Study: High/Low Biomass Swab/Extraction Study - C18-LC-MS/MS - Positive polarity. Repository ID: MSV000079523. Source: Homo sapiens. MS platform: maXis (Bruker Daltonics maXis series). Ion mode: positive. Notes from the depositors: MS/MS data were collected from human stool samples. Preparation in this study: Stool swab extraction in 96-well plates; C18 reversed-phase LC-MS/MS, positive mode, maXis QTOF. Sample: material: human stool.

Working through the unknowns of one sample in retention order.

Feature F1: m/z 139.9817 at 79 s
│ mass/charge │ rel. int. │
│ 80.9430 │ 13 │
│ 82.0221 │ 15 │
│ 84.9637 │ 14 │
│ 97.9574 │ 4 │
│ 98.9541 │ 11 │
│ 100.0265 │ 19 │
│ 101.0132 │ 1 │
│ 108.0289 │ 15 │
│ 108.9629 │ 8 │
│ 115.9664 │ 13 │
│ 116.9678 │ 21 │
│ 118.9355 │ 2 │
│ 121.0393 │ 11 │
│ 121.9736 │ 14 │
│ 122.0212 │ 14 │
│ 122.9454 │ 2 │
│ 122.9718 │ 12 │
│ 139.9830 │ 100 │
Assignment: Likely inorganic or metal-containing ion. This scan alone may not settle the call. (p = 0.63)

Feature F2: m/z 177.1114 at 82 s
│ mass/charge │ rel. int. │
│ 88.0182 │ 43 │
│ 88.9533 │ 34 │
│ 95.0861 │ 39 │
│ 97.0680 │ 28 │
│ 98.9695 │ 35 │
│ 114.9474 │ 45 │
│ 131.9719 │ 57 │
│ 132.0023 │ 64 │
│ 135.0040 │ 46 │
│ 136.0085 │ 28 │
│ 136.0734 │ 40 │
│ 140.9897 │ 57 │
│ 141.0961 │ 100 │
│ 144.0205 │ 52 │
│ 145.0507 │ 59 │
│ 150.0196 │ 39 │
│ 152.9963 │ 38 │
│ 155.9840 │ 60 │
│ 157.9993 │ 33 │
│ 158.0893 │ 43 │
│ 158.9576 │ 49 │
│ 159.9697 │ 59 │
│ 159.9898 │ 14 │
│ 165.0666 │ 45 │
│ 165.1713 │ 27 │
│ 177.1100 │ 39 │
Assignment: Best ion formula, uncertain: C8H17O4+. This scan alone may not settle the call. Much of the strong signal is not assigned to this ion.

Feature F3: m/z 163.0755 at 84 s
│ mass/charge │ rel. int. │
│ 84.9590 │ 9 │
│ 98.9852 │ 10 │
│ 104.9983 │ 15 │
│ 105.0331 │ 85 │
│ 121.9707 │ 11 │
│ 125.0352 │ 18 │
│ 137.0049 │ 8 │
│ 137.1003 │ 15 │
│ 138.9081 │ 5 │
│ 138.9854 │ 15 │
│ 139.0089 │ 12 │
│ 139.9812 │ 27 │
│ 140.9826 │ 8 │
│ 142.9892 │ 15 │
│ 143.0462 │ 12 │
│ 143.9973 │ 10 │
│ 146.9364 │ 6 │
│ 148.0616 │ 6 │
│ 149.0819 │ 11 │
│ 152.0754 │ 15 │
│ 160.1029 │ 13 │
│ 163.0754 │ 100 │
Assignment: C10H11O2+; most likely C10H10O2 as [M+H]+. No structure assigned.

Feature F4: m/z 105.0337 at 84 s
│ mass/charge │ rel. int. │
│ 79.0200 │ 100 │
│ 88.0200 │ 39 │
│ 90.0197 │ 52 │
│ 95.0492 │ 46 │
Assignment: Best ion formula, uncertain: C7H5O+. This scan alone may not settle the call. Much of the strong signal is not assigned to this ion.

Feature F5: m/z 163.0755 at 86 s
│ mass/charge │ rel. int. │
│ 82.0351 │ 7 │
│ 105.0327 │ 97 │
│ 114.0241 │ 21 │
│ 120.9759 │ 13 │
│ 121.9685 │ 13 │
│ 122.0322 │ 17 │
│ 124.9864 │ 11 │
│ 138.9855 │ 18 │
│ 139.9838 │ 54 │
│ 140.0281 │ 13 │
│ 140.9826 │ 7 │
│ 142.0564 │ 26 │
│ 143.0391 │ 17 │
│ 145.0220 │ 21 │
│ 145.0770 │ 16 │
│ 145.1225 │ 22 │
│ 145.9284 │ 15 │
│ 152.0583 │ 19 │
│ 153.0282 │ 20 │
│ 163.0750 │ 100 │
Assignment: Best ion formula, uncertain: C10H11O2+. Much of the strong signal is not assigned to this ion.

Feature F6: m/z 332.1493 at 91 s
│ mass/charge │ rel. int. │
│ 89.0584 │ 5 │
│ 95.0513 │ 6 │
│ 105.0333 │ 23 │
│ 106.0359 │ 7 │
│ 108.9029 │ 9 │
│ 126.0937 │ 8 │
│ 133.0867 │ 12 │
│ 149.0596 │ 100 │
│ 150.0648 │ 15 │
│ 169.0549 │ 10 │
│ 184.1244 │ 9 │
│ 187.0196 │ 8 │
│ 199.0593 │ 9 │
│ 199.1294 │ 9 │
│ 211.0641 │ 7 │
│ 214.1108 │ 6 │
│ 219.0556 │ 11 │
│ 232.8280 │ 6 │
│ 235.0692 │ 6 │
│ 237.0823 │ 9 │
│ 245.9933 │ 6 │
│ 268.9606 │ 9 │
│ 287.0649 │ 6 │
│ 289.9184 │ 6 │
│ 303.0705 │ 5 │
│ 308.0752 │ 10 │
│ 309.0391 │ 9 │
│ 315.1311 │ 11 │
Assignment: Best ion formula, uncertain: C18H22NO5+. (p = 0.66).
Peaks:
- 105.0333: C7H5O+
- 149.0596: C9H9O2+
- 199.0593: C9H11O5+

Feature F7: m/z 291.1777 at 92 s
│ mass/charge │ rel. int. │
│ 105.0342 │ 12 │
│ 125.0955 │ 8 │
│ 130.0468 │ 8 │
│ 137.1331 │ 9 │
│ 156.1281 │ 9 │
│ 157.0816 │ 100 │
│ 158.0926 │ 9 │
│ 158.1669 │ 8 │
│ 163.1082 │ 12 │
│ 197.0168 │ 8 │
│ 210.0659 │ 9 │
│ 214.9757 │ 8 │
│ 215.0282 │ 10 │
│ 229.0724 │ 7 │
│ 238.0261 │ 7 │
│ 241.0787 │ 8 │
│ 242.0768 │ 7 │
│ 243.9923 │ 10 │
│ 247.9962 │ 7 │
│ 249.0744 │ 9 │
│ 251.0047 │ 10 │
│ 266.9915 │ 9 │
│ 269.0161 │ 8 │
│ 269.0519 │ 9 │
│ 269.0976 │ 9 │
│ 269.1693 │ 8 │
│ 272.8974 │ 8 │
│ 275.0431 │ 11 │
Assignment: Best ion formula, uncertain: C12H28NaO6+. Another ion of the same compound would help confirm this. Much of the strong signal is not assigned to this ion.

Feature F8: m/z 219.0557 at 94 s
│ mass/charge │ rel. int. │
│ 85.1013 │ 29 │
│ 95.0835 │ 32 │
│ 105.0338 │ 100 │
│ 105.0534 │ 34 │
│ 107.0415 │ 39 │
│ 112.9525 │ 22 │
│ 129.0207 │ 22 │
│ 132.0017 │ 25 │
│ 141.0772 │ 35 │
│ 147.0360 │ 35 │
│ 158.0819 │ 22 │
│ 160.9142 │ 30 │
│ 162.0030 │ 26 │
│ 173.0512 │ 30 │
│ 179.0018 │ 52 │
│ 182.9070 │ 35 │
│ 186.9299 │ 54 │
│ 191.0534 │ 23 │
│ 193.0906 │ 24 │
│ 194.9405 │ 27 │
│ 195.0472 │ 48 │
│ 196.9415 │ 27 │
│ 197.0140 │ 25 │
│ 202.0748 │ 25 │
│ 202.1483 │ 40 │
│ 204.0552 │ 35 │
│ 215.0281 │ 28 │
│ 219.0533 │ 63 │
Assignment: Mass differences fit CH2O2 to 173.0512.

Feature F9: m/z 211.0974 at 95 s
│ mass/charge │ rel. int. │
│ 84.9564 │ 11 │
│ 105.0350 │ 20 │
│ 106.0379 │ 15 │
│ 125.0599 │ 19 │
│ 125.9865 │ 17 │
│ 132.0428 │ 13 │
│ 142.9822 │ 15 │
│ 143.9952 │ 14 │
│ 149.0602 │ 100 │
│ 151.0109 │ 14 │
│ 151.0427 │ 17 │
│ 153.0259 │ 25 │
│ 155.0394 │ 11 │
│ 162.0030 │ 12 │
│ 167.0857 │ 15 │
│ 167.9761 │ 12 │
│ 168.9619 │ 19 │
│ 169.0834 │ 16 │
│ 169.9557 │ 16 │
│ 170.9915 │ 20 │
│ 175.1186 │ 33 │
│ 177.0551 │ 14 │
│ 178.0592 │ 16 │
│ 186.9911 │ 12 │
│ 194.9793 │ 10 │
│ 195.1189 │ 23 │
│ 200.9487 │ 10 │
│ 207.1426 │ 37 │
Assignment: C11H15O4+; most likely C11H14O4 as [M+H]+. No structure assigned. Much of the strong signal is not assigned to this ion.

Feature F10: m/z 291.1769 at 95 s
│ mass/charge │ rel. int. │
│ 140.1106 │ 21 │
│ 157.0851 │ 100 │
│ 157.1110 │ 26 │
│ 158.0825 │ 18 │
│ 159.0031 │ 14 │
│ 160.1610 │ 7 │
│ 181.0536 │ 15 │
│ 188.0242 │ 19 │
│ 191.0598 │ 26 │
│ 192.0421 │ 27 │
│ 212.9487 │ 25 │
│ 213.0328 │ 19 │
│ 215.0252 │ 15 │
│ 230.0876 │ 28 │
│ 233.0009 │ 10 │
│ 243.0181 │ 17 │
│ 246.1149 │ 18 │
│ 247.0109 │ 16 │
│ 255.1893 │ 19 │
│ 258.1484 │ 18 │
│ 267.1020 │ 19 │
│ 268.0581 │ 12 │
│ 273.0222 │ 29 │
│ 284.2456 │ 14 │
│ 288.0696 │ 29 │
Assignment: Best ion formula, uncertain: C12H28NaO6+. Another ion of the same compound would help confirm this. Much of the strong signal is not assigned to this ion.

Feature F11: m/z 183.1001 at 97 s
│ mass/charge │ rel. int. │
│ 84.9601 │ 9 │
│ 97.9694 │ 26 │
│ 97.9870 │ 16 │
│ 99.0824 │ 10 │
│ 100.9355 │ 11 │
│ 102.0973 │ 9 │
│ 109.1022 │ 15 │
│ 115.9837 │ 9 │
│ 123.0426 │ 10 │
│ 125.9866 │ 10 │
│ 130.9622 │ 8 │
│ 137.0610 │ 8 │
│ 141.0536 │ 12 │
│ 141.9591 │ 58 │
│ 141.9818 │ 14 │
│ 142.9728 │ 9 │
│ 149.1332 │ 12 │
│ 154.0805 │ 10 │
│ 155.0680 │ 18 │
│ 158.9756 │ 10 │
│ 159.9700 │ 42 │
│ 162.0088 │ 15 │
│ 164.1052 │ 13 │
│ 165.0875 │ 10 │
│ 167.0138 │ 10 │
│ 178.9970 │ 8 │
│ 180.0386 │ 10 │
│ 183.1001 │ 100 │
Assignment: Mass differences fit C2H4 to 155.0680, C3H6 to 141.0536.

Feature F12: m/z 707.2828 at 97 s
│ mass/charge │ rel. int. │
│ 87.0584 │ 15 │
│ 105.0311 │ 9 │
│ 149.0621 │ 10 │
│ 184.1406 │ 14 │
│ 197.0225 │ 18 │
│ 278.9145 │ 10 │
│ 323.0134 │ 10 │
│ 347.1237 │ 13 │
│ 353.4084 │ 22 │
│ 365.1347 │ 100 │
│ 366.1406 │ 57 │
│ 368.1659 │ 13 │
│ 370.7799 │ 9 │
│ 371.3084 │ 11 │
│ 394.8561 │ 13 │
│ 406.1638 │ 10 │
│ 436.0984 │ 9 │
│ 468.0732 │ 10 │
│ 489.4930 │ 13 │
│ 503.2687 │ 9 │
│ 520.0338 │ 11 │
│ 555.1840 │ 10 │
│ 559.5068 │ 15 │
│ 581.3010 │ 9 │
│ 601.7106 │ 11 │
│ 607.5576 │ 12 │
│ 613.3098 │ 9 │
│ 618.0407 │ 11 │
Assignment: Best ion formula, uncertain: C40H44NaO10+. Another ion of the same compound would help confirm this. (p = 0.74).
Peaks:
- 105.0311: C5H6NaO+
- 347.1237: C20H20NaO4+

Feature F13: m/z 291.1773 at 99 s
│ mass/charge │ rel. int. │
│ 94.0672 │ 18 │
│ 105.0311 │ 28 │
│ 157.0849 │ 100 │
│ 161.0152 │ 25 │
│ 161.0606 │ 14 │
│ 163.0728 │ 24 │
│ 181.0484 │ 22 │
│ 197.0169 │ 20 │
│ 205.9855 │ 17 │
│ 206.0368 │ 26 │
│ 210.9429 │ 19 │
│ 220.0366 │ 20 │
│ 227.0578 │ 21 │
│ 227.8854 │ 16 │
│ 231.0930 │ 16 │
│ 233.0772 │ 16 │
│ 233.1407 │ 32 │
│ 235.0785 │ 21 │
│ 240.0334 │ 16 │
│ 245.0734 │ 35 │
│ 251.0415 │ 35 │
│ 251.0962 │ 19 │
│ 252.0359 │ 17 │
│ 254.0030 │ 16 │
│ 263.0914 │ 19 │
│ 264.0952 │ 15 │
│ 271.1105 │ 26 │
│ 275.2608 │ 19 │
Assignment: Best ion formula, uncertain: C12H28NaO6+. Another ion of the same compound would help confirm this. Much of the strong signal is not assigned to this ion.

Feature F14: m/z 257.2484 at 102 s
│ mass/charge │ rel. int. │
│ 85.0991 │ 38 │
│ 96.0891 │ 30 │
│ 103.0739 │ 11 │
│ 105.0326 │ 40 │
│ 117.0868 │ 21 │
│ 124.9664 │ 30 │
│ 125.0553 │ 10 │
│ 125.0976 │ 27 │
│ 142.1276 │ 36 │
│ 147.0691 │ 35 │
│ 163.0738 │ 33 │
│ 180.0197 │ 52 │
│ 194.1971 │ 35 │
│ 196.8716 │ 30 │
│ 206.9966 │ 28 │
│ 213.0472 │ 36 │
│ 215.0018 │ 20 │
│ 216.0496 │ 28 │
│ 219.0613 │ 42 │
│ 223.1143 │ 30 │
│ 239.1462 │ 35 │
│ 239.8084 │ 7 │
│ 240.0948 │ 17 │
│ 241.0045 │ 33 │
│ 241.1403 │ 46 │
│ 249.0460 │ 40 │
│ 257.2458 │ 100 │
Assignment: Best ion formula, uncertain: C16H33O2+. This scan alone may not settle the call. Much of the strong signal is not assigned to this ion.

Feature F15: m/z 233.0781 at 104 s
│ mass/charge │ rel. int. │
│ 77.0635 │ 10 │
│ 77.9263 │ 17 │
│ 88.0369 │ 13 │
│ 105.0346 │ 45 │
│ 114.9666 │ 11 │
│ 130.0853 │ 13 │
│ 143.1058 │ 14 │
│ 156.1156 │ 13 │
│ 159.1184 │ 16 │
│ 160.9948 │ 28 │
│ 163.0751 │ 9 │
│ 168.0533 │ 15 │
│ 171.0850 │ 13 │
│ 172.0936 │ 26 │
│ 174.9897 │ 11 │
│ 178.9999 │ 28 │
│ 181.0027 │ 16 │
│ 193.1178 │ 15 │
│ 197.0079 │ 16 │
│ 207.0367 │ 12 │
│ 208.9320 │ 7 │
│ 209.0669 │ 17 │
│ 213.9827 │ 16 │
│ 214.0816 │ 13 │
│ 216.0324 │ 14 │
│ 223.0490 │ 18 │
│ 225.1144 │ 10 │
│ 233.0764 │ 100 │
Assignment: Best ion formula, uncertain: C11H14NaO4+. Another ion of the same compound would help confirm this. Much of the strong signal is not assigned to this ion.

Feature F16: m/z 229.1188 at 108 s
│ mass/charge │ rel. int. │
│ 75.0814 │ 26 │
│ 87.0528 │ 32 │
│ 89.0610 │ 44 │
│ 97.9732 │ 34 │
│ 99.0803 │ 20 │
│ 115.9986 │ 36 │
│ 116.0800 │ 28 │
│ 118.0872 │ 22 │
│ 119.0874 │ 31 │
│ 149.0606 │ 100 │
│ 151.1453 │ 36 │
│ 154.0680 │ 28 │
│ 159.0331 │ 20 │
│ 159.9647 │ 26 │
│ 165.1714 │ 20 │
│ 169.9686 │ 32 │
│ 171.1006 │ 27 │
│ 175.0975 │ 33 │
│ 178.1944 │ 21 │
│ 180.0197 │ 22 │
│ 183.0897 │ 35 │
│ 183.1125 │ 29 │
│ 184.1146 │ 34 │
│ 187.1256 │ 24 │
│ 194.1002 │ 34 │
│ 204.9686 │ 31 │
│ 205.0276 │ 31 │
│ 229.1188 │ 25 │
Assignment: Best ion formula, uncertain: C10H17N2O4+. This scan alone may not settle the call. Much of the strong signal is not assigned to this ion.

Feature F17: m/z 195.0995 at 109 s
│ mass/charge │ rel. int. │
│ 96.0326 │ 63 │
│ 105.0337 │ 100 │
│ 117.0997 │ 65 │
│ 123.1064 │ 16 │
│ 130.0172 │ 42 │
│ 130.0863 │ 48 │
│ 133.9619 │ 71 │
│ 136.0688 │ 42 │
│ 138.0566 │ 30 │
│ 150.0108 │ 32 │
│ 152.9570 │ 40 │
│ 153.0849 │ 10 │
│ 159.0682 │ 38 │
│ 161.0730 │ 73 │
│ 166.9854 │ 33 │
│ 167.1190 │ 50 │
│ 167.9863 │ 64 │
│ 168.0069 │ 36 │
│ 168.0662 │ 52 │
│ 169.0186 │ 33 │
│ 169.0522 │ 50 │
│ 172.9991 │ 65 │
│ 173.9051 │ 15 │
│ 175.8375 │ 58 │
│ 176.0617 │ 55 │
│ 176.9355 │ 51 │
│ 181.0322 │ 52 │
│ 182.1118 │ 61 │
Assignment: Best ion formula, uncertain: C9H16NaO3+. Another ion of the same compound would help confirm this. Much of the strong signal is not assigned to this ion.

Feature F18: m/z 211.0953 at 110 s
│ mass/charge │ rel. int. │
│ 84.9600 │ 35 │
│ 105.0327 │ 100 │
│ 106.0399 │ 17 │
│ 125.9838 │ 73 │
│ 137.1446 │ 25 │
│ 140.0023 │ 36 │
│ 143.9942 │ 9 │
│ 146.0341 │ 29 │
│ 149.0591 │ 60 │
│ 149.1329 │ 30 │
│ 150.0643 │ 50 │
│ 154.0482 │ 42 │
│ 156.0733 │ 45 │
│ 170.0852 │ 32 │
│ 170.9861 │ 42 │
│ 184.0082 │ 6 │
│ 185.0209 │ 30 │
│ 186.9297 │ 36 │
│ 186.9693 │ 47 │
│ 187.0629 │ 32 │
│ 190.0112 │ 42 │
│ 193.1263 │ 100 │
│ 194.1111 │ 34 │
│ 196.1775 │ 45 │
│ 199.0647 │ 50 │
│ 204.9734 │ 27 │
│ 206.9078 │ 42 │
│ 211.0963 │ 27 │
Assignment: Best ion formula, uncertain: C11H15O4+. This scan alone may not settle the call. Much of the strong signal is not assigned to this ion.

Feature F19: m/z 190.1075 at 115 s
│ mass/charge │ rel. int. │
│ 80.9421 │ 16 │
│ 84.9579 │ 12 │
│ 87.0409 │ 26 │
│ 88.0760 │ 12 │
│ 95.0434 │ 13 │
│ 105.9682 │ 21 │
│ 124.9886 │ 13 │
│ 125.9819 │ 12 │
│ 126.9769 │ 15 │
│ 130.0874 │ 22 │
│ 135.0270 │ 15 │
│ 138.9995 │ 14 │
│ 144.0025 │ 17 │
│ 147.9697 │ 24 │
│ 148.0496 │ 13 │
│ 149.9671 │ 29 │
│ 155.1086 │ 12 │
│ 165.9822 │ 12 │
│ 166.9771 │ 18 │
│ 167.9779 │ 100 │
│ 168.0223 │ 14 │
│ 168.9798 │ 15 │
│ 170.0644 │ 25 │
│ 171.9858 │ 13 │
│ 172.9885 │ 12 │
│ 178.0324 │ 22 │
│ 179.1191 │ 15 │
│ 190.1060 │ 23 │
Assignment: Best ion formula, uncertain: C8H16NO4+. This scan alone may not settle the call. Much of the strong signal is not assigned to this ion.
